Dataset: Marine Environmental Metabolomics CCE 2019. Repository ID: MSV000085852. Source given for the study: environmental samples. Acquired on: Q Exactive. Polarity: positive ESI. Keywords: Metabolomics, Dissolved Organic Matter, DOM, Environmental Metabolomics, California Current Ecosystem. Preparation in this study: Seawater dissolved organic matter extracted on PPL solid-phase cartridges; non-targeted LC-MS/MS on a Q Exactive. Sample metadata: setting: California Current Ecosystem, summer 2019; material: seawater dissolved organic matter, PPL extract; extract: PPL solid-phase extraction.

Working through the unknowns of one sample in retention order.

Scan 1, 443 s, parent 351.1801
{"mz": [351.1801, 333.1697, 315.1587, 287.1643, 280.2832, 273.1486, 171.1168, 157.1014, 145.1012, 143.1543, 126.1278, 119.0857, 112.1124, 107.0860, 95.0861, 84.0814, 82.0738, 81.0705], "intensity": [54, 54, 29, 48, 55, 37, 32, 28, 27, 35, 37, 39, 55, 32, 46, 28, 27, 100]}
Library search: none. Formula: undetermined. Neutral losses: H2O to 333.1697, CH2O2 + H2O to 287.1643, C6H12O6 to 171.1168. Fragments with one fitting formula: 157.1014 C12H13+, 143.1543 C8H19N2+, 126.1278 C8H16N+, 119.0857 C9H11+, 112.1124 C7H14N+, 107.0860 C8H11+, 95.0861 C7H11+, 84.0814 C5H10N+, 81.0705 C6H9+. Commonly read as 84.0814 (lysine or pipecolate immonium), though other structures fit.

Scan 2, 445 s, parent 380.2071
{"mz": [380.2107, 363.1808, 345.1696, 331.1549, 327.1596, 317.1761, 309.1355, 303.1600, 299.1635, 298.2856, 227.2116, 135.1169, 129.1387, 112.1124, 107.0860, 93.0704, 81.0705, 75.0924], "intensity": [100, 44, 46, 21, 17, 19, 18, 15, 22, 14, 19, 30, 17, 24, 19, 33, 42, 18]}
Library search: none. Formula: undetermined. Neutral losses: NH3 to 363.1808. Fragments with one fitting formula: 135.1169 C10H15+, 129.1387 C7H17N2+, 112.1124 C7H14N+, 107.0860 C8H11+, 93.0704 C7H9+, 81.0705 C6H9+.

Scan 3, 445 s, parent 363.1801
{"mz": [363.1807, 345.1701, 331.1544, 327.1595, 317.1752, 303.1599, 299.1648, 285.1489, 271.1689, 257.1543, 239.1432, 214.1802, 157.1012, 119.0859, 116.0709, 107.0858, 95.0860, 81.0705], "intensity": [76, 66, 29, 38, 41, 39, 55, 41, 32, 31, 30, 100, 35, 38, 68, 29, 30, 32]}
C20H27O6+; most likely C20H26O6 as [M+H]+. No structure assigned. (p = 0.88).
Assigned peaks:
  81.0705: C6H9+
  95.0860: C7H11+
  107.0858: C8H11+
  119.0859: C9H11+
  157.1012: C12H13+
  239.1432: C17H19O+ (C3H8O5 lost)
  257.1543: C17H21O2+ (C3H6O4 lost)
  285.1489: C18H21O3+ (C2H6O3 lost)
  299.1648: C19H23O3+ (CH2O2 + H2O lost)
  303.1599: C18H23O4+ (C2H4O2 lost)
  317.1752: C19H25O4+ (CH2O2 lost)
  327.1595: C20H23O4+ (2 H2O lost)
  331.1544: C19H23O5+ (CH4O lost)
  345.1701: C20H25O5+ (H2O lost)
  363.1807: C20H27O6+ (precursor)

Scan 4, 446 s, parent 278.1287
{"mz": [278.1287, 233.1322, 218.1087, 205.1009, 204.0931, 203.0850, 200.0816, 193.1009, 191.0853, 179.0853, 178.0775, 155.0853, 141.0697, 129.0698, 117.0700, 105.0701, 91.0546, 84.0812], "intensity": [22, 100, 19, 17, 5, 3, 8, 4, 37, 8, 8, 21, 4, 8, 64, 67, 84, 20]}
The ion is C17H16N3O+. This scan alone may not settle the call. (p = 0.96).
Assigned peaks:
  84.0812: C5H10N+ (C12H6N2O lost)
  91.0546: C7H7+ (C10H9N3O lost)
  105.0701: C8H9+ (C9H7N3O lost)
  117.0700: C9H9+ (C8H7N3O lost)
  129.0698: C10H9+ (C7H7N3O lost)
  155.0853: C12H11+ (C5H5N3O lost)
  179.0853: C14H11+ (C3H5N3O lost)
  191.0853: C15H11+ (C2H5N3O lost)
  200.0816: C11H10N3O+ (C6H6 lost)
  205.1009: C16H13+ (CH3N3O lost)
  278.1287: C17H16N3O+ (precursor)

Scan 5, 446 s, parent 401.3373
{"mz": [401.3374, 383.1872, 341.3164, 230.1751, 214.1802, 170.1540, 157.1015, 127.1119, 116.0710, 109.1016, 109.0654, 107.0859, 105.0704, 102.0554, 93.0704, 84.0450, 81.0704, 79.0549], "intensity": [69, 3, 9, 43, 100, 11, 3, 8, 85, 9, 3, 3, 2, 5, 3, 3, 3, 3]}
C22H45N2O4+; most likely C22H44N2O4 as [M+H]+. No structure assigned. This scan alone may not settle the call. (p = 0.91).
Assigned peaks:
  102.0554: C4H8NO2+
  109.1016: C8H13+
  116.0710: C5H10NO2+
  127.1119: C8H15O+
  170.1540: C10H20NO+
  214.1802: C12H24NO2+ (C10H21NO2 lost)
  230.1751: C12H24NO3+ (C10H21NO lost)
  341.3164: C20H41N2O2+ (C2H4O2 lost)
  401.3374: C22H45N2O4+ (precursor)

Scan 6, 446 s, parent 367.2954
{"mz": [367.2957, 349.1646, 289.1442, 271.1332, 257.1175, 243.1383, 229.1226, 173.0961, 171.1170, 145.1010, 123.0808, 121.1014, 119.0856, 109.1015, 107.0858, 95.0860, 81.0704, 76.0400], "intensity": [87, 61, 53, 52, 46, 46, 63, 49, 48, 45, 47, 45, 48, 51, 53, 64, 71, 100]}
Tentative composition C21H39N2O3+. This scan alone may not settle the call. (p = 0.81).
Assigned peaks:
  76.0400: C2H6NO2+
  81.0704: C6H9+
  95.0860: C7H11+
  107.0858: C8H11+
  109.1015: C8H13+
  119.0856: C9H11+
  121.1014: C9H13+
  123.0808: C8H11O+
  171.1170: C13H15+ (C8H24N2O3 lost)
  173.0961: C12H13O+ (C9H26N2O2 lost)
  367.2957: C21H39N2O3+ (precursor)

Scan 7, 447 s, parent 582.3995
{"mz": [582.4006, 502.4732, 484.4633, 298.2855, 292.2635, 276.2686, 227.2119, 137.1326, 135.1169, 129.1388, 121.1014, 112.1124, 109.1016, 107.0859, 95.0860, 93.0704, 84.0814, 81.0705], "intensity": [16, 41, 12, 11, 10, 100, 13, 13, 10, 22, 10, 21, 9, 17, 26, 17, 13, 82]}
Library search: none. Formula: undetermined. Fragments with one fitting formula: 137.1326 C10H17+, 135.1169 C10H15+, 129.1388 C7H17N2+, 121.1014 C9H13+, 112.1124 C7H14N+, 109.1016 C8H13+, 107.0859 C8H11+, 95.0860 C7H11+, 93.0704 C7H9+, 84.0814 C5H10N+, 81.0705 C6H9+.

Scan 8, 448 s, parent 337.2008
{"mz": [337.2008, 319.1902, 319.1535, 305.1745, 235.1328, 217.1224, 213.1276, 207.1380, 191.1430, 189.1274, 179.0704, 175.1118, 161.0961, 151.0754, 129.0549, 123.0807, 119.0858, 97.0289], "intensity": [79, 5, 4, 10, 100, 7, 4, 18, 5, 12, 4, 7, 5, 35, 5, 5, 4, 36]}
C19H29O5+; most likely C19H28O5 as [M+H]+. No structure assigned. (p = 0.84).
Assigned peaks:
  97.0289: C5H5O2+
  123.0807: C8H11O+
  129.0549: C6H9O3+
  151.0754: C9H11O2+ (C10H18O3 lost)
  161.0961: C11H13O+ (C8H16O4 lost)
  175.1118: C12H15O+ (C7H14O4 lost)
  179.0704: C10H11O3+ (C9H18O2 lost)
  189.1274: C13H17O+ (C6H12O4 lost)
  191.1430: C13H19O+ (C6H10O4 lost)
  207.1380: C13H19O2+ (C6H10O3 lost)
  217.1224: C14H17O2+ (C5H12O3 lost)
  235.1328: C14H19O3+ (C5H10O2 lost)
  337.2008: C19H29O5+ (precursor)

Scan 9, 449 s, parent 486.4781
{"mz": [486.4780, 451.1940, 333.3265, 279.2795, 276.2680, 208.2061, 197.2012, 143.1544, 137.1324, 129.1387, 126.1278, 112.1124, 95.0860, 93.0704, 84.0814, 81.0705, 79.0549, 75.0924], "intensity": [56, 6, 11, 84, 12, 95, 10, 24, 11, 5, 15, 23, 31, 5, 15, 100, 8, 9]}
C32H60N3+; most likely C32H59N3 as [M+H]+. No structure assigned. This scan alone may not settle the call. (p = 0.73).
Assigned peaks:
  75.0924: C3H11N2+
  79.0549: C6H7+
  81.0705: C6H9+
  84.0814: C5H10N+
  93.0704: C7H9+
  95.0860: C7H11+
  112.1124: C7H14N+
  126.1278: C8H16N+
  129.1387: C7H17N2+
  137.1324: C10H17+
  143.1544: C8H19N2+
  197.2012: C12H25N2+
  208.2061: C14H26N+
  279.2795: C18H35N2+
  333.3265: C22H41N2+ (C10H19N lost)
  486.4780: C32H60N3+ (precursor)

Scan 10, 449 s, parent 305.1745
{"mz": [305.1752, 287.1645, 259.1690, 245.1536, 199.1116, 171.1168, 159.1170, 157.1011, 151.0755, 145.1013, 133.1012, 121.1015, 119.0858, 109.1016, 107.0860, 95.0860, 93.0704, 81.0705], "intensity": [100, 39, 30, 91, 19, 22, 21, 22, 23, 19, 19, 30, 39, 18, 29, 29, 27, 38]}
[M+H]+ of C18H24O4; probably C=C1CCC(C2CC(=O)OC2=O)C(=O)CCC2C1CC2(C)C or a near isomer. (p = 0.77).
Assigned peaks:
  81.0705: C6H9+
  93.0704: C7H9+
  95.0860: C7H11+
  107.0860: C8H11+ (C10H14O4 lost)
  109.1016: C8H13+ (C10H12O4 lost)
  119.0858: C9H11+ (C9H14O4 lost)
  121.1015: C9H13+ (C9H12O4 lost)
  133.1012: C10H13+ (C8H12O4 lost)
  151.0755: C9H11O2+ (C9H14O2 lost)
  157.1011: C12H13+ (C6H12O4 lost)
  159.1170: C12H15+ (C6H10O4 lost)
  171.1168: C13H15+ (C5H10O4 lost)
  199.1116: C14H15O+ (C4H10O3 lost)
  245.1536: C16H21O2+ (C2H4O2 lost)
  287.1645: C18H23O3+ (H2O lost)
  305.1752: C18H25O4+ (precursor)
Ranked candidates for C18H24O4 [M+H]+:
  0.41 C=C1CCC(C2CC(=O)OC2=O)C(=O)CCC2C1CC2(C)C
  0.59 not listed

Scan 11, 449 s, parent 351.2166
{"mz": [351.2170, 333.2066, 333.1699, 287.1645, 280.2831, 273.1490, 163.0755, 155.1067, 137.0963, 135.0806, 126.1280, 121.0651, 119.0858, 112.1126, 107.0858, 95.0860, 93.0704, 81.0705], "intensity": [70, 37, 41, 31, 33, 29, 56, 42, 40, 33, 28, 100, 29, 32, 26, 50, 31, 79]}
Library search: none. Formula: undetermined. Neutral losses: H2O to 333.2066. Fragments with one fitting formula: 155.1067 C9H15O2+, 137.0963 C9H13O+, 135.0806 C9H11O+, 126.1280 C8H16N+, 121.0651 C8H9O+, 119.0858 C9H11+, 112.1126 C7H14N+, 107.0858 C8H11+, 95.0860 C7H11+, 93.0704 C7H9+, 81.0705 C6H9+.

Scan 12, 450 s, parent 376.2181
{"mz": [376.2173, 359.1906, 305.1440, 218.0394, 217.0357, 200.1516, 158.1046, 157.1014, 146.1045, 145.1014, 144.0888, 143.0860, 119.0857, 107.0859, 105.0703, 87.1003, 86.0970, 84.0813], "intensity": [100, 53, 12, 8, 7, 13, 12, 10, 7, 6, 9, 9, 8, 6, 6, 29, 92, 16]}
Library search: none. Formula: undetermined. Fragments with one fitting formula: 157.1014 C12H13+, 143.0860 C11H11+, 119.0857 C9H11+, 107.0859 C8H11+, 105.0703 C8H9+, 86.0970 C5H12N+, 84.0813 C5H10N+. Commonly read as 86.0970 (leucine or isoleucine immonium), 84.0813 (lysine or pipecolate immonium), though other structures fit.

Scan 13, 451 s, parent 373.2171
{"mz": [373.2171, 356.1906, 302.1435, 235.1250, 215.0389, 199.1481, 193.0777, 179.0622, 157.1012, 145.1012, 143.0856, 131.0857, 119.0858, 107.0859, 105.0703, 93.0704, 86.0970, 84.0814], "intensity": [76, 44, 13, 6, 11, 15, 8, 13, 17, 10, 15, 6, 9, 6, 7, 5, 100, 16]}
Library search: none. Formula: undetermined. Neutral losses: NH3 to 356.1906. Fragments with one fitting formula: 157.1012 C12H13+, 143.0856 C11H11+, 131.0857 C10H11+, 119.0858 C9H11+, 107.0859 C8H11+, 105.0703 C8H9+, 93.0704 C7H9+, 86.0970 C5H12N+, 84.0814 C5H10N+. Commonly read as 86.0970 (leucine or isoleucine immonium), 84.0814 (lysine or pipecolate immonium), though other structures fit.

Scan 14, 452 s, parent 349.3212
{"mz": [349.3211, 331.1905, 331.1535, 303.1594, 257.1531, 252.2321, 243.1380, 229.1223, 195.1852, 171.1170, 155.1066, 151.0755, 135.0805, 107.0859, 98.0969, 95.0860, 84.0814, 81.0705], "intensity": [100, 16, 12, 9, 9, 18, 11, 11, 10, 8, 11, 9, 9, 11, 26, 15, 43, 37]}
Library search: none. Ranked ion formulas (unconfirmed): C22H41N2O+, score 0.47. Fragments with one fitting formula: 135.0805 C9H11O+, 107.0859 C8H11+, 98.0969 C6H12N+, 95.0860 C7H11+, 84.0814 C5H10N+, 81.0705 C6H9+. Commonly read as 84.0814 (lysine or pipecolate immonium), though other structures fit.

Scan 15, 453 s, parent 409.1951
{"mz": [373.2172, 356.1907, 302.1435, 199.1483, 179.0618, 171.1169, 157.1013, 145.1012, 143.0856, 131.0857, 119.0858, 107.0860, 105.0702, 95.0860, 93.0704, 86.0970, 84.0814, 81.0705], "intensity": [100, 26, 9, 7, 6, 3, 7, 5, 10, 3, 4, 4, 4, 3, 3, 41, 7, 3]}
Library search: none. Formula: undetermined. Fragments with one fitting formula: 157.1013 C12H13+, 143.0856 C11H11+, 86.0970 C5H12N+, 84.0814 C5H10N+. Commonly read as 86.0970 (leucine or isoleucine immonium), though other structures fit.

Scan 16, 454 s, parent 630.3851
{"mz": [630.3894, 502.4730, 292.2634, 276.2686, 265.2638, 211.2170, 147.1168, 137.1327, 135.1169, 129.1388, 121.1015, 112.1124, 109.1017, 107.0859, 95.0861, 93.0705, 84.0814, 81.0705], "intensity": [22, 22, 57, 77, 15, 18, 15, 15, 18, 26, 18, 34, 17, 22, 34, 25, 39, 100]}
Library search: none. Formula: undetermined. Fragments with one fitting formula: 147.1168 C11H15+, 137.1327 C10H17+, 135.1169 C10H15+, 129.1388 C7H17N2+, 121.1015 C9H13+, 112.1124 C7H14N+, 109.1017 C8H13+, 107.0859 C8H11+, 95.0861 C7H11+, 93.0705 C7H9+, 84.0814 C5H10N+, 81.0705 C6H9+. Commonly read as 84.0814 (lysine or pipecolate immonium), though other structures fit.

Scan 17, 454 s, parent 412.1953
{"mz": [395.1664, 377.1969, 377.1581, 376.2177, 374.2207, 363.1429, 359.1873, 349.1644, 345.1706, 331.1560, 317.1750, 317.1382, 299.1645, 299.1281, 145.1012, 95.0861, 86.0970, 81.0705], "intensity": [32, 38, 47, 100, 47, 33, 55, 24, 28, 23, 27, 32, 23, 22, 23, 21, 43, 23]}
Tentative composition C20H30NO8+. This scan alone may not settle the call.

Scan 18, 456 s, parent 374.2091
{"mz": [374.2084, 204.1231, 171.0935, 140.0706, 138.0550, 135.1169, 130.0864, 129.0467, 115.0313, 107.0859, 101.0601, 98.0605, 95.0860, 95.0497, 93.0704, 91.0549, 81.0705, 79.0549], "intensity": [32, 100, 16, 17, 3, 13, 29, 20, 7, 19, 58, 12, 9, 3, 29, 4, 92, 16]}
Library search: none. Ranked ion formulas (unconfirmed): C18H33NO5P+, score 0.13. Fragments with one fitting formula: 140.0706 C7H10NO2+, 135.1169 C10H15+, 130.0864 C6H12NO2+, 107.0859 C8H11+, 101.0601 C5H9O2+, 98.0605 C5H8NO+, 95.0860 C7H11+, 93.0704 C7H9+, 81.0705 C6H9+, 79.0549 C6H7+.

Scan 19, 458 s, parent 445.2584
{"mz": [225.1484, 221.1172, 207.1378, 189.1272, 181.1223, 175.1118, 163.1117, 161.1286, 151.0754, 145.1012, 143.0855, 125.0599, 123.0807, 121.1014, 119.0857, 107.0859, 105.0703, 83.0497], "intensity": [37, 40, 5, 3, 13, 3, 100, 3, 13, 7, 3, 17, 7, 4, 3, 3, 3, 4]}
Tentative composition C26H37O6+. (p = 0.82).
Assigned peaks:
  123.0807: C8H11O+
  125.0599: C7H9O2+
  151.0754: C9H11O2+
  163.1117: C11H15O+
  181.1223: C11H17O2+
  207.1378: C13H19O2+
  221.1172: C13H17O3+
  225.1484: C13H21O3+

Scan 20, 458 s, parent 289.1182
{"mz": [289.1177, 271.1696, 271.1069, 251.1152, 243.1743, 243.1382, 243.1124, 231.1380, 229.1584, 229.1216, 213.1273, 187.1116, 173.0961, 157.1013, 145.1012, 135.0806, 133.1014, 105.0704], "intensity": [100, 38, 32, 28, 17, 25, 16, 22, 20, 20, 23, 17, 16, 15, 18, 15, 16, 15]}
C15H17N2O4+; most likely C15H16N2O4 as [M+H]+. No structure assigned. (p = 0.76).
Assigned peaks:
  105.0704: C8H9+ (C7H8N2O4 lost)
  133.1014: C10H13+ (C5H4N2O4 lost)
  135.0806: C9H11O+ (C6H6N2O3 lost)
  157.1013: C12H13+ (C3H4N2O4 lost)
  173.0961: C12H13O+ (C3H4N2O3 lost)
  187.1116: C13H15O+ (C2H2N2O3 lost)
  289.1177: C15H17N2O4+ (precursor)
Ranked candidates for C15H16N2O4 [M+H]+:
  0.34 Apaziquone, Cn1c(C=CCO)c(CO)c2c1C(=O)C=C(N1CC1)C2=O
  0.66 not listed

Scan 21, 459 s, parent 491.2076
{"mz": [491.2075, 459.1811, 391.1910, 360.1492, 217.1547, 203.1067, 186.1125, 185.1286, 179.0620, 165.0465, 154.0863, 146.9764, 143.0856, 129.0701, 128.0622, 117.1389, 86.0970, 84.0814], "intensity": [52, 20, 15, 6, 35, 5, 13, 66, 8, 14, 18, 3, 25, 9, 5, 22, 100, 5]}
Tentative composition C23H37Cl2N2O5+. (p = 0.75).
Assigned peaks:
  84.0814: C5H10N+
  86.0970: C5H12N+
  117.1389: C6H17N2+
  129.0701: C10H9+
  143.0856: C11H11+
  154.0863: C8H12NO2+
  165.0465: C10H10Cl+
  179.0620: C11H12Cl+
  185.1286: C9H17N2O2+
  186.1125: C9H16NO3+
  203.1067: C13H15O2+
  217.1547: C10H21N2O3+
  391.1910: C22H30ClNO3+•
  491.2075: C23H37Cl2N2O5+ (precursor)

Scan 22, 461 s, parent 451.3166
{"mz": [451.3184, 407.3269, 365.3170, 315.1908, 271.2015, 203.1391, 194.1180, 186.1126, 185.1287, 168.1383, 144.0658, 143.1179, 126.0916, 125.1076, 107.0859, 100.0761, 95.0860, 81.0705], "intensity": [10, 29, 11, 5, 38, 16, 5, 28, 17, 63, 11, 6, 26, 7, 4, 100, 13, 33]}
C25H43N2O5+; most likely C25H42N2O5 as [M+H]+. No structure assigned. (p = 0.87).
Assigned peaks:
  81.0705: C6H9+
  95.0860: C7H11+
  100.0761: C5H10NO+
  107.0859: C8H11+
  125.1076: C7H13N2+
  126.0916: C7H12NO+
  143.1179: C7H15N2O+
  144.0658: C6H10NO3+
  168.1383: C10H18NO+
  185.1287: C9H17N2O2+
  186.1126: C9H16NO3+
  194.1180: C11H16NO2+
  203.1391: C9H19N2O3+
  271.2015: C14H27N2O3+ (C11H16O2 lost)
  365.3170: C22H41N2O2+ (C3H2O3 lost)
  407.3269: C24H43N2O3+ (CO2 lost)
  451.3184: C25H43N2O5+ (precursor)

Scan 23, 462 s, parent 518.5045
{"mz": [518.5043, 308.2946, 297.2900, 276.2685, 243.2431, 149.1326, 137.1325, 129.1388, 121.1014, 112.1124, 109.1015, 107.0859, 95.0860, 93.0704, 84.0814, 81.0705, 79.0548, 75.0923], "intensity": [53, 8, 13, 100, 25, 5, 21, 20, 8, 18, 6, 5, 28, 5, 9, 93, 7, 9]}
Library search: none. Formula: undetermined. Fragments with one fitting formula: 149.1326 C11H17+, 137.1325 C10H17+, 129.1388 C7H17N2+, 121.1014 C9H13+, 112.1124 C7H14N+, 109.1015 C8H13+, 95.0860 C7H11+, 93.0704 C7H9+, 84.0814 C5H10N+, 81.0705 C6H9+, 79.0548 C6H7+, 75.0923 C3H11N2+.

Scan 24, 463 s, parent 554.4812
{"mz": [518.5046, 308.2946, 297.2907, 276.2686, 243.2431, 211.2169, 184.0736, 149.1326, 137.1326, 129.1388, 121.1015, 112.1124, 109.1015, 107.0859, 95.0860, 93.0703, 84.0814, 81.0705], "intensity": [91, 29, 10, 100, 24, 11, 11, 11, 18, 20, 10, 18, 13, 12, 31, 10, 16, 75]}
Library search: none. Formula: undetermined. Fragments with one fitting formula: 149.1326 C11H17+, 137.1326 C10H17+, 129.1388 C7H17N2+, 121.1015 C9H13+, 112.1124 C7H14N+, 109.1015 C8H13+, 107.0859 C8H11+, 95.0860 C7H11+, 93.0703 C7H9+, 84.0814 C5H10N+, 81.0705 C6H9+. Commonly read as 84.0814 (lysine or pipecolate immonium), though other structures fit.

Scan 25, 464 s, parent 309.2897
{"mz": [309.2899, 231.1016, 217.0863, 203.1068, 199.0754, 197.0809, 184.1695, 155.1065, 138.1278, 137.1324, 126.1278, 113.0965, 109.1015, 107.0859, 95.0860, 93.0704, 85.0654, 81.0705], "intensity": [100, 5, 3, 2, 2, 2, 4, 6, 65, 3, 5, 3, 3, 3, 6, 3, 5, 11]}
Tentative composition C19H37N2O+. (p = 0.53).
Assigned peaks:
  81.0705: C6H9+
  85.0654: C5H9O+
  93.0704: C7H9+
  95.0860: C7H11+
  107.0859: C8H11+
  109.1015: C8H13+
  113.0965: C7H13O+ (C12H24N2 lost)
  126.1278: C8H16N+ (C11H21NO lost)
  138.1278: C9H16N+ (C10H21NO lost)
  184.1695: C11H22NO+ (C8H15N lost)
  309.2899: C19H37N2O+ (precursor)
